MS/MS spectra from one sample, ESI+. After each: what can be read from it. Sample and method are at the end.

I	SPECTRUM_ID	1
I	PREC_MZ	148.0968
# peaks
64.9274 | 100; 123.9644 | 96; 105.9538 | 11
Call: Ion formula probably C6H14NO3+. This spectrum alone may not be enough to confirm it. Much of the strong signal is not assigned to this ion. The spectrum may be mixed. Elutes at 785 s. Collision energy 53.

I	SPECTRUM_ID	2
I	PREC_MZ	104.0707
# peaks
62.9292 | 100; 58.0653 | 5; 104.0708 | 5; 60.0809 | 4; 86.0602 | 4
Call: Ion formula C4H10NO2+; adduct and structure open. Much of the strong signal is not assigned to this ion. The spectrum may be mixed. Elutes at 785 s. Collision energy 53.

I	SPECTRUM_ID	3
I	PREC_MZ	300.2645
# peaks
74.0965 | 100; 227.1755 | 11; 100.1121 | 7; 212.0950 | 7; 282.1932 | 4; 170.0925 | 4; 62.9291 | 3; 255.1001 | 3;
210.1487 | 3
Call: Fragments with one fitting formula: 100.1121 C6H14N+, 74.0965 C4H12N+. Candidate ion formulas, none certain: C16H34N3O2+ (49% of fragment height). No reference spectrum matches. The spectrum may be mixed. Elutes at 785 s. Collision energy 53.

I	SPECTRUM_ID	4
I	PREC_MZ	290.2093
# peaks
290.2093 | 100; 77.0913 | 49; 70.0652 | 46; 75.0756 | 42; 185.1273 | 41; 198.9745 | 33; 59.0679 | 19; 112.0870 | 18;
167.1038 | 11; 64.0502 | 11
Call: Fragments with one fitting formula: 112.0870 C5H10N3+, 70.0652 C4H8N+. No confident formula. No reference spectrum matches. Elutes at 786 s. Collision energy 53.

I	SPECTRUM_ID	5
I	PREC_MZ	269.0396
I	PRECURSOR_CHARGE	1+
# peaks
269.0395 | 100 "C6H15NaO8P+ precursor"; 176.9923 | 33 "C3H7NaO5P+"; 195.0029 | 9 "C3H9NaO6P+"; 227.1749 | 5; 218.0191 | 5; 100.1120 | 5; 62.9291 | 5; 115.0364 | 4 "C3H8NaO3+";
212.0949 | 3; 205.0894 | 3
Call: Ion formula probably C6H15NaO8P+. (p = 0.79). Elutes at 786 s. Collision energy 53.
Possible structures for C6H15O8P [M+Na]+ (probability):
glycero-3-phospho-(1'-glycerol), O=P(O)(OCC(O)CO)OCC(O)CO 23%
O=P(O)(OCC(O)CO)OC(CO)CO 4%
none of these 73%

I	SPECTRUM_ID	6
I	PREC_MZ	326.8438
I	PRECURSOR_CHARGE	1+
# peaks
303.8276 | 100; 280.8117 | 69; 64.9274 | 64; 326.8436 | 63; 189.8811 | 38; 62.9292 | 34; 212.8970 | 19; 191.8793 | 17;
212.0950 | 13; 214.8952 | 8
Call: Reads as inorganic or metal-containing ion. (p = 0.80). Elutes at 786 s. Collision energy 53.

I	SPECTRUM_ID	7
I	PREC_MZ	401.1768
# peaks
95.0605 | 100 "C5H7N2+"; 273.1015 | 91; 129.0481 | 61; 204.0868 | 54 "C8H14NO5+"; 138.0550 | 48 "C7H8NO2+"; 222.0971 | 33 "C8H16NO6+"; 70.0652 | 31 "C4H8N+"; 193.1337 | 27 "C11H17N2O+";
96.0445 | 23 "C5H6NO+"; 168.0656 | 19 "C8H10NO3+"
Call: Likely Gal.beta.1-4GlcNAc, CC(=O)NC1C(O)OC(CO)C(OC2OC(CO)C(O)C(O)C2O)C1O or a close isomer (C14H25NO11, [M+NH4]+). (p = 0.89). Elutes at 786 s. Collision energy 53.
Possible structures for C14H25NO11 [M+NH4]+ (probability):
Gal.beta.1-4GlcNAc, CC(=O)NC1C(O)OC(CO)C(OC2OC(CO)C(O)C(O)C2O)C1O 38%
Glycan Lacto-N-biose, CC(=O)NC1C(O)OC(CO)C(O)C1OC1OC(CO)C(O)C(O)C1O 19%
beta-Galf-(1->4)-GlcpNAc, CC(=O)NC1C(O)OC(CO)C(OC2OC(C(O)CO)C(O)C2O)C1O 5%
CC(=O)NC1C(CO)OC(O)C(O)C1OC1OC(CO)C(O)C(O)C1O 5%
none of these 33%

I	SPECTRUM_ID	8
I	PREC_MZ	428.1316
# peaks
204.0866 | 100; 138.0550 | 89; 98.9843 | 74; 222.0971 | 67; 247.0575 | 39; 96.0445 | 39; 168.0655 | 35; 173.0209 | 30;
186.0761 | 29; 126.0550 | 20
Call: Candidate ion formulas, none certain: C15H27NO11P+ (100% of fragment height); C20H23NNaO8+ (94% of fragment height). Under C15H27NO11P+: fragments: 247.0575 C6H16O8P+, 222.0971 C8H16NO6+, 204.0866 C8H14NO5+, 186.0761 C8H12NO4+, 173.0209 C3H10O6P+, 168.0655 C8H10NO3+, 138.0550 C7H8NO2+, 126.0550 C6H8NO2+, 98.9843 H4O4P+, 96.0445 C5H6NO+. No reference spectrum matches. Elutes at 787 s. Collision energy 53.

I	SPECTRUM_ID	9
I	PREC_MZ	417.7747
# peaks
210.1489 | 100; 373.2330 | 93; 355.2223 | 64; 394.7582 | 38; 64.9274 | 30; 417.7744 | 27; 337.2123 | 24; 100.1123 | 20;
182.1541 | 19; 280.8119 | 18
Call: Fragments with one fitting formula: 100.1123 C6H14N+. No confident formula. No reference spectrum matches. The spectrum may be mixed. Elutes at 787 s. Collision energy 53.

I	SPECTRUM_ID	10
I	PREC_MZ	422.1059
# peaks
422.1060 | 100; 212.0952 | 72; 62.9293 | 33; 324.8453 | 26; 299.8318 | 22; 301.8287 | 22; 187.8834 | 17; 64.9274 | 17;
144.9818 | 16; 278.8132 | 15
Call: Ion formula C14H25KNO11+; adduct and structure open. This ion alone may not settle the call. Much of the strong signal is not assigned to this ion. Elutes at 787 s. Collision energy 53.

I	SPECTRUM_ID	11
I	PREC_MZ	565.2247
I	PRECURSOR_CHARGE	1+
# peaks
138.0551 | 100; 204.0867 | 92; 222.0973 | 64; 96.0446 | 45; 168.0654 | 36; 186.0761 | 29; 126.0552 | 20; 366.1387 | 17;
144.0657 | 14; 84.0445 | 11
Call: Candidate ion formulas, none certain: C23H37N2O14+ (95% of fragment height). Under C23H37N2O14+: fragments: 366.1387 C14H24NO10+, 222.0973 C8H16NO6+, 204.0867 C8H14NO5+, 186.0761 C8H12NO4+, 168.0654 C8H10NO3+, 144.0657 C6H10NO3+, 138.0551 C7H8NO2+, 126.0552 C6H8NO2+, 96.0446 C5H6NO+, 84.0445 C4H6NO+. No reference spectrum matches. Elutes at 788 s. Collision energy 53.

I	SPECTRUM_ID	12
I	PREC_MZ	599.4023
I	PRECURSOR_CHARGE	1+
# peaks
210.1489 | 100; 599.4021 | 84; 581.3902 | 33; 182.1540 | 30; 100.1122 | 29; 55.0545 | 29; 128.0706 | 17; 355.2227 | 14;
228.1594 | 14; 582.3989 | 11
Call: Fragments with one fitting formula: 128.0706 C6H10NO2+, 100.1122 C6H14N+, 55.0545 C4H7+. Candidate ion formulas, none certain: C30H55N4O8+ (97% of fragment height). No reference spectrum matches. Elutes at 788 s. Collision energy 53.

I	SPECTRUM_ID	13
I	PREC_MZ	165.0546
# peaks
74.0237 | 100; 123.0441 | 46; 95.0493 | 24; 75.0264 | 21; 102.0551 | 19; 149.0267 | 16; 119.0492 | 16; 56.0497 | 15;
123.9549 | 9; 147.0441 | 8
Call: Ion formula C9H9O3+; adduct and structure open. Much of the strong signal is not assigned to this ion. Elutes at 789 s. Collision energy 53.

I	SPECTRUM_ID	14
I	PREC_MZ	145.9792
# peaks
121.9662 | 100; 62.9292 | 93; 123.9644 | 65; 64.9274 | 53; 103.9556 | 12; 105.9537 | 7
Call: Reads as inorganic or metal-containing ion. (p = 0.80) The spectrum may be mixed. Elutes at 789 s. Collision energy 53.

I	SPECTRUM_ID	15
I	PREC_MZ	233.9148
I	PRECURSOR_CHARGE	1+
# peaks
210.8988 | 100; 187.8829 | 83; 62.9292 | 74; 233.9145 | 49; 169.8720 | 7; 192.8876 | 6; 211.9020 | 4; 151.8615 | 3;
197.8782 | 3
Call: Reads as inorganic or metal-containing ion. (p = 0.80). Elutes at 789 s. Collision energy 53.

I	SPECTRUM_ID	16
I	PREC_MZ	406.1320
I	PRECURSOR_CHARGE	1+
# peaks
406.1317 | 100 "C14H25NNaO11+ precursor"; 212.0951 | 6; 388.1208 | 6 "C14H23NNaO10+"; 244.0788 | 6 "C8H15NNaO6+"; 305.0842 | 5 "C10H18NaO9+"; 226.0680 | 3 "C8H13NNaO5+"; 203.0529 | 2 "C6H12NaO6+"; 70.0651 | 1 "C4H8N+";
62.9291 | 1; 213.0987 | 1
Call: Ion formula C14H25NNaO11+; adduct and structure open. Likely class: Organooxygen compounds. (p = 1.00). Elutes at 790 s. Collision energy 53.

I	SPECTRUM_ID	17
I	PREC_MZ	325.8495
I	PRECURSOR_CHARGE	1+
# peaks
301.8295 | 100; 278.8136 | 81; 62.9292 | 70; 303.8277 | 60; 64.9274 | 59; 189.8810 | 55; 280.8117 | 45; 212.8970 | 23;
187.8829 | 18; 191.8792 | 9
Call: Reads as inorganic or metal-containing ion. (p = 0.80). Elutes at 791 s. Collision energy 53.

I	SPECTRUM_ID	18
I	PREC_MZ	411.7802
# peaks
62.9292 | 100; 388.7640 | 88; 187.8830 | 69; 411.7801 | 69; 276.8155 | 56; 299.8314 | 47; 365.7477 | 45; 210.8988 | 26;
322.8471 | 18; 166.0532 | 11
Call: Reads as inorganic or metal-containing ion. (p = 0.80). Elutes at 791 s. Collision energy 53.

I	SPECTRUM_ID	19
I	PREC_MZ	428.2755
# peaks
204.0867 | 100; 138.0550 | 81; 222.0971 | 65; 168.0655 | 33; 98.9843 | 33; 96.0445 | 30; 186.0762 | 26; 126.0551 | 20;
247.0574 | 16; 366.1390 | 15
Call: Fragments with one fitting formula: 168.0655 C8H10NO3+, 138.0550 C7H8NO2+, 126.0551 C6H8NO2+, 96.0445 C5H6NO+. No confident formula. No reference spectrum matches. The spectrum may be mixed. Elutes at 791 s. Collision energy 53.

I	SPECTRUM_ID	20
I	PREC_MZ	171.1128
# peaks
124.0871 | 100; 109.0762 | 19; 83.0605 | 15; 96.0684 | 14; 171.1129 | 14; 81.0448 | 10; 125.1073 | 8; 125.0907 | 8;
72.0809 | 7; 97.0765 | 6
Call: Ion formula C8H15N2O2+; adduct and structure open. Elutes at 793 s. Collision energy 53.

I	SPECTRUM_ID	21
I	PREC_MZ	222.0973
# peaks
136.0757 | 100; 126.0550 | 86 "C6H8NO2+"; 165.0546 | 84; 91.0543 | 80 "C7H7+"; 138.0550 | 71 "C7H8NO2+"; 144.0656 | 71 "C6H10NO3+"; 182.0812 | 67; 186.0761 | 46 "C8H12NO4+";
149.0233 | 44; 84.0445 | 43 "C4H6NO+"
Call: Ion formula C8H16NO6+; adduct and structure open. Likely class: Organooxygen compounds. (p = 0.99). Elutes at 793 s. Collision energy 53.
Possible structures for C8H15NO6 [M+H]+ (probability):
N-Acetyl-D-Mannosamine, CC(=O)NC(C=O)C(O)C(O)C(O)CO 25%
N-acetylglucosamine, CC(=O)NC1C(O)OC(CO)C(O)C1O 13%
none of these 62%

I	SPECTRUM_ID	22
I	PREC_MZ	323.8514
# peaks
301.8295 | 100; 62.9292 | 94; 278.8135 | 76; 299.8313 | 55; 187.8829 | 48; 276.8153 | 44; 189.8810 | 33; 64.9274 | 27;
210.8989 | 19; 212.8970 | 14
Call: Reads as inorganic or metal-containing ion. (p = 0.80). Elutes at 794 s. Collision energy 53.

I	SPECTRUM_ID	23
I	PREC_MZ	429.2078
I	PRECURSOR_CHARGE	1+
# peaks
138.0550 | 100 "C7H8NO2+"; 204.0867 | 95 "C8H14NO5+"; 222.0972 | 69 "C8H16NO6+"; 168.0655 | 40 "C8H10NO3+"; 96.0445 | 38 "C5H6NO+"; 186.0761 | 29 "C8H12NO4+"; 126.0550 | 23 "C6H8NO2+"; 98.9843 | 14;
144.0655 | 13 "C6H10NO3+"; 366.1396 | 13 "C14H24NO10+"
Call: Likely formula C16H29NO11 ([M+NH4]+, ion C16H33N2O11+). (p = 0.72). Elutes at 795 s. Collision energy 53.

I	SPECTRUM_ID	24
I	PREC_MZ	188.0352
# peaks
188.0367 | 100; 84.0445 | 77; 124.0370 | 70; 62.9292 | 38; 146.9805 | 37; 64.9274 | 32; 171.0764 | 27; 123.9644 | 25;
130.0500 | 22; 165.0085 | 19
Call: Tentatively Methionine sulfoxide, C[S+]([O-])CCC(N)C(=O)O or a related isomer (C5H11NO3S, [M+Na]+). Elutes at 797 s. Collision energy 53.

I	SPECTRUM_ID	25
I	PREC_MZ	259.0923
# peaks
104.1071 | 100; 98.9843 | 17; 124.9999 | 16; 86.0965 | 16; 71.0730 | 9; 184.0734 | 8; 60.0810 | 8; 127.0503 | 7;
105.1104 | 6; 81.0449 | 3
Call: Ion formula probably C10H15N2O6+. This spectrum alone may not be enough to confirm it. The spectrum may be mixed. Elutes at 797 s. Collision energy 53.

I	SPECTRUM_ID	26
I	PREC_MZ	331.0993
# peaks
166.0533 | 100 "C5H12NO3S+"; 104.1071 | 52 "C5H14NO+"; 74.0237 | 45 "C2H4NO2+"; 75.0264 | 16; 56.0497 | 15 "C3H6N+"; 98.9845 | 10; 86.0966 | 9 "C5H12N+"; 149.0268 | 9 "C5H9O3S+";
123.0554 | 9 "C6H7N2O+"; 102.0551 | 7 "C4H8NO2+"
Call: Ion formula probably C10H23N2O6S2+. (p = 0.79). Elutes at 798 s. Collision energy 53.

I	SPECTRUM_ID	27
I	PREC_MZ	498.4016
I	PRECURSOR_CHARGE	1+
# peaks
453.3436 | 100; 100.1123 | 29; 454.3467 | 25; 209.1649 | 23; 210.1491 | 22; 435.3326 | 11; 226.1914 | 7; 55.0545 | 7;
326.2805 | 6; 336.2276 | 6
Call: Neutral losses: C2H7N to 453.3436. Fragments with one fitting formula: 100.1123 C6H14N+, 55.0545 C4H7+. No confident formula. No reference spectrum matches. Elutes at 799 s. Collision energy 53.

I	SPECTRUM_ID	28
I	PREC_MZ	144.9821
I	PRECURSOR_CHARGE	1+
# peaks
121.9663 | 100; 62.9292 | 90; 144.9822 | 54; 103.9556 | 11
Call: Reads as inorganic or metal-containing ion. (p = 0.80). Elutes at 800 s. Collision energy 53.

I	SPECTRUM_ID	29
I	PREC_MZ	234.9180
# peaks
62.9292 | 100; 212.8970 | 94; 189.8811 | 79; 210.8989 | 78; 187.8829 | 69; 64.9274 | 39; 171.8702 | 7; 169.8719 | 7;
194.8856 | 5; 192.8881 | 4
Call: Reads as inorganic or metal-containing ion. (p = 0.80). Elutes at 802 s. Collision energy 53.

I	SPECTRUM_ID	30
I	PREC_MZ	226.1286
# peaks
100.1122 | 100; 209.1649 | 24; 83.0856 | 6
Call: Candidate ion formulas, none certain: C8H20NO6+ (62% of fragment height). Under C8H20NO6+: main product ions: 100.1122 C6H14N+, 83.0856 C6H11+. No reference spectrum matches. Elutes at 802 s. Collision energy 53.

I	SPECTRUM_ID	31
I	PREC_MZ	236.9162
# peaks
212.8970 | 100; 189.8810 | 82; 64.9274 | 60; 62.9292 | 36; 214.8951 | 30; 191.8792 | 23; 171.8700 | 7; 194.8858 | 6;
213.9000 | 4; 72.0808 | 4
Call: Reads as inorganic or metal-containing ion. (p = 0.80). Elutes at 802 s. Collision energy 53.

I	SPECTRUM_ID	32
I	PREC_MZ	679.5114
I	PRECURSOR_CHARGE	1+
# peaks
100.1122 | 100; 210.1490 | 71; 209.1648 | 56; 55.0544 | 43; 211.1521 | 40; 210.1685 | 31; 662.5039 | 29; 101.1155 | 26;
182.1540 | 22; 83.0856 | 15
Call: Fragments with one fitting formula: 100.1122 C6H14N+, 83.0856 C6H11+, 55.0544 C4H7+. No confident formula. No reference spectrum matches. Elutes at 804 s. Collision energy 53.

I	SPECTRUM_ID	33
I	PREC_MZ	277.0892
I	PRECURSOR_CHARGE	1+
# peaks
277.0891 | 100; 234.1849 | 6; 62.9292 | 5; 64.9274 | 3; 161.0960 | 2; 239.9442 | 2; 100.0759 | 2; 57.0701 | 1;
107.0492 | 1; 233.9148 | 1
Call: Fragments with one fitting formula: 107.0492 C7H7O+, 100.0759 C5H10NO+, 57.0701 C4H9+. No confident formula. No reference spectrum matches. Elutes at 806 s. Collision energy 53.

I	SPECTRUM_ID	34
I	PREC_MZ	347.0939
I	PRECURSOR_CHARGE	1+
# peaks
171.0765 | 100 "C7H11N2O3+"; 84.0445 | 79 "C4H6NO+"; 142.0323 | 51 "C6H8NOS+"; 130.0500 | 30 "C5H8NO3+"; 58.9952 | 21 "C2H3S+"; 170.0270 | 20 "C7H8NO2S+"; 100.1123 | 20 "C6H14N+"; 136.0620 | 19;
245.0589 | 17 "C9H13N2O4S+"; 76.0217 | 15 "C2H6NS+"
Call: Likely formula C10H22N2O7S2 ([M+H]+, ion C10H23N2O7S2+). A better scan would help confirm this. (p = 0.91). Elutes at 806 s. Collision energy 53.
Possible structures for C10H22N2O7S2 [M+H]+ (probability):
O=S(=O)(O)CCOCCN1CCN(CCS(=O)(=O)O)CC1 (in silico) 19%
O=S(=O)(O)CCOS(=O)(=O)CCN1CCN(CCO)CC1 5%
none of these 76%

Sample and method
Acquired on: Thermo Q Exactive Orbitrap
Method: MS/MS positive mode
Run type: pooled QC
Sample: chromatography: HILIC; SeQuant ZIC-pHILIC (150 x 4.2 mm, 5 um); material: Cultured cells
Data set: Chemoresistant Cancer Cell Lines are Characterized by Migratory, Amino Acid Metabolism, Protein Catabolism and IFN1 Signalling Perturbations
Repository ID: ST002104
